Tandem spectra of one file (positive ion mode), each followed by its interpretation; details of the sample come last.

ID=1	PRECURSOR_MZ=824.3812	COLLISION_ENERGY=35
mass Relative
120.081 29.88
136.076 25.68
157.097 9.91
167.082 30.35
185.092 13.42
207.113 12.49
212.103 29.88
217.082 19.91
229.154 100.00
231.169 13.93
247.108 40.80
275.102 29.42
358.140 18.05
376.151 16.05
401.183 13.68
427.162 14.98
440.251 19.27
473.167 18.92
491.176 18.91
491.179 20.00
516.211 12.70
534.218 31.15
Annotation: Low-mass fragments fit 167.082 C8H11N2O2+, 157.097 C7H13N2O2+, 136.076 C8H10NO+, 120.081 C8H10N+. No confident formula. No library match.

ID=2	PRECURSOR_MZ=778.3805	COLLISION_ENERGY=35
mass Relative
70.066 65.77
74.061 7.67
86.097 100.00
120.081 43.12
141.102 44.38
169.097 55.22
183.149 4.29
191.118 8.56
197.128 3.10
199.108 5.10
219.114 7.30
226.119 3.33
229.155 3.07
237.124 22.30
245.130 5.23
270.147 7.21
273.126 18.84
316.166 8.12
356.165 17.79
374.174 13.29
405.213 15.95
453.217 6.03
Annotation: Low-mass fragments fit 169.097 C8H13N2O2+, 141.102 C7H13N2O+, 120.081 C8H10N+, 86.097 C5H12N+. No confident formula. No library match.

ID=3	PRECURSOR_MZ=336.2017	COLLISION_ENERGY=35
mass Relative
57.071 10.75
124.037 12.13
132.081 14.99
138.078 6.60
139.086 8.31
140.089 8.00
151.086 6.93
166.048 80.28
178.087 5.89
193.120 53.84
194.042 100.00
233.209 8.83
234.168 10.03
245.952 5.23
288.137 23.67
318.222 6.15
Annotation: Low-mass fragments fit 151.086 C8H11N2O+, 139.086 C7H11N2O+, 132.081 C9H10N+. No confident formula. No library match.

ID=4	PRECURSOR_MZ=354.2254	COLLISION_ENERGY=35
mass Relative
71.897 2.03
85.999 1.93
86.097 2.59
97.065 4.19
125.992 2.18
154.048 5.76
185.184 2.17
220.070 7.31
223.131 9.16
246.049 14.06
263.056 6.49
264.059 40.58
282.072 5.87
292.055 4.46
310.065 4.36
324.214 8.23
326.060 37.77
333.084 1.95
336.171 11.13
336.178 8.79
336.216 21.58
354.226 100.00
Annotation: Precursor loses H2O to 336.216, CH2O to 324.214. Low-mass fragments fit 97.065 C6H9O+, 86.097 C5H12N+. No confident formula. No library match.

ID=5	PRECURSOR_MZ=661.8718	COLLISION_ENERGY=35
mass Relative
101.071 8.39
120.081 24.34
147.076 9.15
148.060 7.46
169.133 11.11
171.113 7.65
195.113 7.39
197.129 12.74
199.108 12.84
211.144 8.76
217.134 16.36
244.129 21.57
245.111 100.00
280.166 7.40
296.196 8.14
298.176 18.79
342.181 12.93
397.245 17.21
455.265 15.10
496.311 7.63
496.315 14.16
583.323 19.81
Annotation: Low-mass fragments fit 171.113 C8H15N2O2+, 169.133 C9H17N2O+, 148.060 C5H10NO4+, 147.076 C5H11N2O3+, 120.081 C8H10N+, 101.071 C4H9N2O+. No confident formula. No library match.

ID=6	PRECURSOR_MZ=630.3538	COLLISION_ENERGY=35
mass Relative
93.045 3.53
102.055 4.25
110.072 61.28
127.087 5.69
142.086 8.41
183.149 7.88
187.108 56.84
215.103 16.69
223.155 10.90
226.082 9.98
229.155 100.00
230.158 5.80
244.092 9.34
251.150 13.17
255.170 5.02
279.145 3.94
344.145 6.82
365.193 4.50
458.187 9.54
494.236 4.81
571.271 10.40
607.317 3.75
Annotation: Low-mass fragments fit 142.086 C7H12NO2+, 127.087 C6H11N2O+, 110.072 C5H8N3+. No confident formula. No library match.

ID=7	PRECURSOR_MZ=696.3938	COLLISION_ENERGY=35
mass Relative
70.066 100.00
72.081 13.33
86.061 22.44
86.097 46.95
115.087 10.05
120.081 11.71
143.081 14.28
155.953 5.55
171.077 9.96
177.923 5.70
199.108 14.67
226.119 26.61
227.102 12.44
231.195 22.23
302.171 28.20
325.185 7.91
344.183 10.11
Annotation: Low-mass fragments fit 171.077 C7H11N2O3+, 143.081 C6H11N2O2+, 120.081 C8H10N+, 115.087 C5H11N2O+, 86.097 C5H12N+. No confident formula. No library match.

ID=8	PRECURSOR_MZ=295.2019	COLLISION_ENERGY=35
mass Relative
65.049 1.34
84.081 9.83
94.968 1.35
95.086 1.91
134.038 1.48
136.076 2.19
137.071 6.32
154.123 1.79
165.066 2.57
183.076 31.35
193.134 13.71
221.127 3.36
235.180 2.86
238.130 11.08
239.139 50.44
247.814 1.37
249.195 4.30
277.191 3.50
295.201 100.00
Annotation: Likely formula C16H26N2O3 ([M+H]+, ion C16H27N2O3+). (p = 0.79).
Peak assignments: m/z 84.081 C5H10N+ | m/z 136.076 C8H10NO+ | m/z 137.071 C7H9N2O+ | m/z 165.066 C8H9N2O2+ | m/z 183.076 C8H11N2O3+ | m/z 193.134 C11H17N2O+ | m/z 239.139 C12H19N2O3+ (loss of C4H8) | m/z 277.191 C16H25N2O2+ (loss of H2O) | m/z 295.201 C16H27N2O3+ (precursor)

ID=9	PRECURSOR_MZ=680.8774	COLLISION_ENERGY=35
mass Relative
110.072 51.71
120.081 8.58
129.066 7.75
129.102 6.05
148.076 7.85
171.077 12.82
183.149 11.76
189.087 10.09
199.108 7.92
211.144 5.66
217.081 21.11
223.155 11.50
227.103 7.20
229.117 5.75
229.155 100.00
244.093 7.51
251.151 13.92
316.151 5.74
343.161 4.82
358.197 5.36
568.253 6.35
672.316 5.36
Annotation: Low-mass fragments fit 171.077 C7H11N2O3+, 148.076 C9H10NO+, 129.102 C6H13N2O+, 129.066 C5H9N2O2+, 120.081 C8H10N+, 110.072 C5H8N3+. No confident formula. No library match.

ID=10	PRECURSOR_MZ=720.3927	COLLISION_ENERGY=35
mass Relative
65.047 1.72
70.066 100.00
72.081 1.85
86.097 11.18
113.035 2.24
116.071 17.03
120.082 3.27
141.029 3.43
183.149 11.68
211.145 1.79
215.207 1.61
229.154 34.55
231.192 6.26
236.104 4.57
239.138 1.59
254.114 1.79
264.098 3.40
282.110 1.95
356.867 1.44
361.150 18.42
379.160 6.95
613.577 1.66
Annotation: Low-mass fragments fit 116.071 C5H10NO2+, 86.097 C5H12N+. No confident formula. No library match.

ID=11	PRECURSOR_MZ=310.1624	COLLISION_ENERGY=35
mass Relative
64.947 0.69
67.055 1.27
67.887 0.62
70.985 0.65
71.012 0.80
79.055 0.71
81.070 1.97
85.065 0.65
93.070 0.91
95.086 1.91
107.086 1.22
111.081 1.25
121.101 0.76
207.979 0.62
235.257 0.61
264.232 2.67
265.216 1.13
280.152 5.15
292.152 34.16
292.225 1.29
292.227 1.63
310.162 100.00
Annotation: Tentative composition C14H25NNaO5+. (p = 0.79).
Peak assignments: m/z 81.070 C6H9+ | m/z 95.086 C7H11+ | m/z 280.152 C13H23NNaO4+ (loss of CH2O) | m/z 292.152 C14H23NNaO4+ (loss of H2O) | m/z 310.162 C14H25NNaO5+ (precursor)

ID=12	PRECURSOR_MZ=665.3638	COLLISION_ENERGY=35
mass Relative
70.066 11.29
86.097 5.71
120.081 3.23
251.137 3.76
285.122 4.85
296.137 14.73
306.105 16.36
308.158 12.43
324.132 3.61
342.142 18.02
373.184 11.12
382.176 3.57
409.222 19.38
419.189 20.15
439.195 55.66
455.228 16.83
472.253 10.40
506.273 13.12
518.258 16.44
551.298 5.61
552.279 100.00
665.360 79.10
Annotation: Likely formula C33H50N6O7 ([M+Na]+, ion C33H50N6NaO7+). Another ion of the same compound would help confirm this. (p = 0.74).
Peak assignments: m/z 70.066 C4H8N+ | m/z 86.097 C5H12N+ | m/z 285.122 C14H18N2NaO3+ | m/z 296.137 C15H19N3NaO2+ | m/z 306.105 C9H16N5O7+ | m/z 373.184 C14H25N6O6+ | m/z 419.189 C18H28N4NaO6+ | m/z 455.228 C22H32N4NaO5+ | m/z 472.253 C22H35N5NaO5+ | m/z 506.273 C26H37N5NaO4+ | m/z 518.258 C23H37N5NaO7+ | m/z 552.279 C27H39N5NaO6+ | m/z 665.360 C33H50N6NaO7+ (precursor)

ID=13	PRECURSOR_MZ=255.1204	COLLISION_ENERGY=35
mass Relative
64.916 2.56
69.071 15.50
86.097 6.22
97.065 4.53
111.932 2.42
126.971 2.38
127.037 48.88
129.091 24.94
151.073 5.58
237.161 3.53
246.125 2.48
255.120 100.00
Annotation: Low-mass fragments fit 129.091 C7H13O2+, 97.065 C6H9O+. No confident formula. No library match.

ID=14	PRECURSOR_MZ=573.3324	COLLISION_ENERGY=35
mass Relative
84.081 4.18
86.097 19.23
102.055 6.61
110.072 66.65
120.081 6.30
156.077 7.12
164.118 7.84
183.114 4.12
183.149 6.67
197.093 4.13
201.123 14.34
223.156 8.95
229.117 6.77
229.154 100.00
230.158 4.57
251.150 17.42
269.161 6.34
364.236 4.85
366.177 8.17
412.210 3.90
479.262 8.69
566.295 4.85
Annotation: Low-mass fragments fit 164.118 C9H14N3+, 156.077 C6H10N3O2+, 120.081 C8H10N+, 110.072 C5H8N3+, 102.055 C4H8NO2+, 86.097 C5H12N+. No confident formula. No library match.

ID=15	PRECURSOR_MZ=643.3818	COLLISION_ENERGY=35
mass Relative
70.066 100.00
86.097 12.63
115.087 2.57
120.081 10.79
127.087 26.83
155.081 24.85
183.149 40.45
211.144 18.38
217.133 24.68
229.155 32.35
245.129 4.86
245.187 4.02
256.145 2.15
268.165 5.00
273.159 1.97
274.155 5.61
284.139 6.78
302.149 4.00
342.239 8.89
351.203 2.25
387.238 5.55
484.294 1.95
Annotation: Tentatively CCC(C)C(NC(=O)C1CCCN1C(=O)C(Cc1ccccc1)NC(=O)C1CCCN1C(=O)CN)C(=O)NC(CC(C)C)C(=O)O or a related isomer (C33H50N6O7, [M+H]+). Class: Polypeptides. (p = 0.51).
Structure candidates for C33H50N6O7 [M+H]+, most likely first: CCC(C)C(NC(=O)C1CCCN1C(=O)C(Cc1ccccc1)NC(=O)C1CCCN1C(=O)CN)C(=O)NC(CC(C)C)C(=O)O (19%) | CCC(C)C(NC(=O)C(NC(=O)C1CCCN1C(=O)C(Cc1ccccc1)NC(=O)C1CCCN1C(=O)CN)C(C)CC)C(=O)O (12%) | other (69%)
Peak assignments: m/z 70.066 C4H8N+ | m/z 86.097 C5H12N+ | m/z 120.081 C8H10N+ | m/z 127.087 C6H11N2O+ | m/z 155.081 C7H11N2O2+ | m/z 183.149 C10H19N2O+ | m/z 211.144 C11H19N2O2+ | m/z 217.133 C13H17N2O+ | m/z 229.155 C11H21N2O3+ | m/z 245.129 C14H17N2O2+ | m/z 245.187 C12H25N2O3+ | m/z 268.165 C13H22N3O3+ | m/z 274.155 C15H20N3O2+ | m/z 284.139 C16H18N3O2+ | m/z 302.149 C16H20N3O3+ | m/z 342.239 C17H32N3O4+ | m/z 387.238 C20H35O7+

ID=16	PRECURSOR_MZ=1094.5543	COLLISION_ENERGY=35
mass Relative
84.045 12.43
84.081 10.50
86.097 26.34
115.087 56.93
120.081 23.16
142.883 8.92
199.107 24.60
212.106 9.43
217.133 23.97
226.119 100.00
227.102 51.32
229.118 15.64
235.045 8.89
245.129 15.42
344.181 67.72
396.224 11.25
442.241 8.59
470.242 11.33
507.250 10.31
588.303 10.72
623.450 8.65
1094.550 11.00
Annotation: Low-mass fragments fit 120.081 C8H10N+, 115.087 C5H11N2O+, 84.081 C5H10N+, 84.045 C4H6NO+. No confident formula. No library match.

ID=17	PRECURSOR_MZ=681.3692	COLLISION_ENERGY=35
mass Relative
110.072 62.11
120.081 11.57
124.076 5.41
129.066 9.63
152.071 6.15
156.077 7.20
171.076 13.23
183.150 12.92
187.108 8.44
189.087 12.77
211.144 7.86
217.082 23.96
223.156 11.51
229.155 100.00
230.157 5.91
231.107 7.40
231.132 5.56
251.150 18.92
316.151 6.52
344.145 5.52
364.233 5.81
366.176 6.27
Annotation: Low-mass fragments fit 171.076 C7H11N2O3+, 156.077 C6H10N3O2+, 152.071 C8H10NO2+, 129.066 C5H9N2O2+, 124.076 C7H10NO+, 120.081 C8H10N+, 110.072 C5H8N3+. No confident formula. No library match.

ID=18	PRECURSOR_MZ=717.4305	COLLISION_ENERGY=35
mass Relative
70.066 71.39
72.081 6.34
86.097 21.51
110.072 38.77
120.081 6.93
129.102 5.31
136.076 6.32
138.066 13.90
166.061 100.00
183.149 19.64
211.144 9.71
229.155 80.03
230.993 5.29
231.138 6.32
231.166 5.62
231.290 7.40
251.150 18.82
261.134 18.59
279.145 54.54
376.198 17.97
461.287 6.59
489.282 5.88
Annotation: Likely formula C35H56N8O8 ([M+H]+, ion C35H57N8O8+). (p = 0.85).
Peak assignments: m/z 70.066 C4H8N+ | m/z 72.081 C4H10N+ | m/z 86.097 C5H12N+ | m/z 110.072 C5H8N3+ | m/z 120.081 C8H10N+ | m/z 129.102 C6H13N2O+ | m/z 136.076 C8H10NO+ | m/z 138.066 C6H8N3O+ | m/z 166.061 C7H8N3O2+ | m/z 183.149 C10H19N2O+ | m/z 211.144 C11H19N2O2+ | m/z 229.155 C11H21N2O3+ | m/z 231.138 C15H19O2+ | m/z 489.282 C24H37N6O5+

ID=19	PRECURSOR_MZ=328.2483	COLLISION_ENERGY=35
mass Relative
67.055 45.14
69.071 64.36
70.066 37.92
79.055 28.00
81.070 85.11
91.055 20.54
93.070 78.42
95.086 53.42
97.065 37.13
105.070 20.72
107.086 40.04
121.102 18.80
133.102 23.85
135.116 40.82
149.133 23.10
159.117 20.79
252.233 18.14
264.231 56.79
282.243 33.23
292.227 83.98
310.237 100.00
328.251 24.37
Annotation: Likely formula C18H33NO4 ([M+H]+, ion C18H34NO4+). (p = 0.80).
Peak assignments: m/z 67.055 C5H7+ | m/z 69.071 C5H9+ | m/z 70.066 C4H8N+ | m/z 79.055 C6H7+ | m/z 81.070 C6H9+ | m/z 91.055 C7H7+ | m/z 93.070 C7H9+ | m/z 95.086 C7H11+ | m/z 97.065 C6H9O+ | m/z 105.070 C8H9+ | m/z 107.086 C8H11+ | m/z 121.102 C9H13+ | m/z 133.102 C10H13+ | m/z 135.116 C10H15+ | m/z 149.133 C11H17+ | m/z 159.117 C12H15+ | m/z 252.233 C16H30NO+ (loss of C2H4O3) | m/z 282.243 C17H32NO2+ (loss of CH2O2) | m/z 292.227 C18H30NO2+ (loss of 2 H2O) | m/z 328.251 C18H34NO4+ (precursor)

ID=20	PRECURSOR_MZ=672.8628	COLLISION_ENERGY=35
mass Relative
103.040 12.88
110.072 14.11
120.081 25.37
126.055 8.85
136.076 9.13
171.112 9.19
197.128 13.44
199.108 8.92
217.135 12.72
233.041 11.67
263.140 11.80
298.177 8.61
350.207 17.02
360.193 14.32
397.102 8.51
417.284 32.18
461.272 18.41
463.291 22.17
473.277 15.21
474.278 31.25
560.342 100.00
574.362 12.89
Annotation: Low-mass fragments fit 136.076 C8H10NO+, 126.055 C6H8NO2+, 120.081 C8H10N+. No confident formula. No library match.

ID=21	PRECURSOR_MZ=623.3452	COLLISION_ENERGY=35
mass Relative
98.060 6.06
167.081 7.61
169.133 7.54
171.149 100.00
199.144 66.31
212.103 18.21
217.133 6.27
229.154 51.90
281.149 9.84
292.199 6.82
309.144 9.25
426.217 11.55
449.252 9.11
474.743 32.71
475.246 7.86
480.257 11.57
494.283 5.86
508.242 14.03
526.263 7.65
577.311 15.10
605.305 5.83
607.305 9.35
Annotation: Low-mass fragments fit 171.149 C9H19N2O+, 169.133 C9H17N2O+, 167.081 C8H11N2O2+, 98.060 C5H8NO+. No confident formula. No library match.

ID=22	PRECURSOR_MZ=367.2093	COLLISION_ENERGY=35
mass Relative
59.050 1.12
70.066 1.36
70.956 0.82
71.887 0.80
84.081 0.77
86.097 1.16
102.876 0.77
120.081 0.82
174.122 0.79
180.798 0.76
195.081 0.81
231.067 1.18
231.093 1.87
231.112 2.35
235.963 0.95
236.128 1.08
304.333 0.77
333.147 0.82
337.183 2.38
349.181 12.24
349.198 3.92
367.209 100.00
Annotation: Low-mass fragments fit 120.081 C8H10N+, 84.081 C5H10N+. No confident formula. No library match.
